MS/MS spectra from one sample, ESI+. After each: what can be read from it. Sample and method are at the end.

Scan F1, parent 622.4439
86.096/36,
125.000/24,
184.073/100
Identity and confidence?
Composition C32H65NO8P+; not identified further. Class: Glycerophospholipids. Estimated probability 1.00.
Peak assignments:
m/z 184.073 C5H15NO4P+
m/z 125.000 C2H6O4P+
m/z 86.096 C5H12N+

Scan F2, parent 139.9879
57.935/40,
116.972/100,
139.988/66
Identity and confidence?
Likely inorganic or metal-containing ion. A better scan would help confirm this. Estimated probability 0.78.

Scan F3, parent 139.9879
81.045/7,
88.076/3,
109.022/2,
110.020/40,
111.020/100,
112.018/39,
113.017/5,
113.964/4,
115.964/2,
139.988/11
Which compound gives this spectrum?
Likely inorganic or metal-containing ion. A better scan would help confirm this. Estimated probability 0.78.

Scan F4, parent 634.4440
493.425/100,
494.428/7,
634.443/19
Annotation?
Composition C33H65NO8P+; not identified further. Class: Glycerophospholipids. Estimated probability 0.93.
Peak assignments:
m/z 634.443 precursor
m/z 493.425 C31H57O4+

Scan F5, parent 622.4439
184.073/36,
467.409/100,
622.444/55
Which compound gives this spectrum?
Best ion formula, uncertain: C32H65NO8P+. Class: Glycerophospholipids. Estimated probability 0.83.
Peak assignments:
m/z 622.444 precursor
m/z 467.409 C29H55O4+
m/z 184.073 C5H15NO4P+

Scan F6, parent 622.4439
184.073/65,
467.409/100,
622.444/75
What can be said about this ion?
Best ion formula, uncertain: C32H65NO8P+. Class: Glycerophospholipids. Estimated probability 0.83.
Peak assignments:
m/z 622.444 precursor
m/z 467.409 C29H55O4+
m/z 184.073 C5H15NO4P+

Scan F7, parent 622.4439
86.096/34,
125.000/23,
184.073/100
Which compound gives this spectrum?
Composition C32H65NO8P+; not identified further. Class: Glycerophospholipids. Estimated probability 1.00.
Peak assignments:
m/z 184.073 C5H15NO4P+
m/z 125.000 C2H6O4P+
m/z 86.096 C5H12N+

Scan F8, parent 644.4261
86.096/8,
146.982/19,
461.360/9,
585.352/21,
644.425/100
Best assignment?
Ion C32H64NNaO8P+, likely [M+Na]+ of C32H64NO8P; structure open. Class: Glycerophospholipids. Another ion of the same compound would help confirm this. Estimated probability 0.82.
Peak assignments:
m/z 644.425 precursor
m/z 585.352 C29H55NaO8P+ (C3H9N lost)
m/z 461.360 C27H50NaO4+
m/z 146.982 C2H5NaO4P+
m/z 86.096 C5H12N+

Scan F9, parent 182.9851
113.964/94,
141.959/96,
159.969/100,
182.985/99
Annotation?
Likely inorganic or metal-containing ion. A better scan would help confirm this. Estimated probability 0.78.

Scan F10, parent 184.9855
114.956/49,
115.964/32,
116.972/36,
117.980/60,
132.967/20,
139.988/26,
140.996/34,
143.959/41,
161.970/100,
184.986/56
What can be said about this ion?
Likely inorganic or metal-containing ion. Estimated probability 0.80.
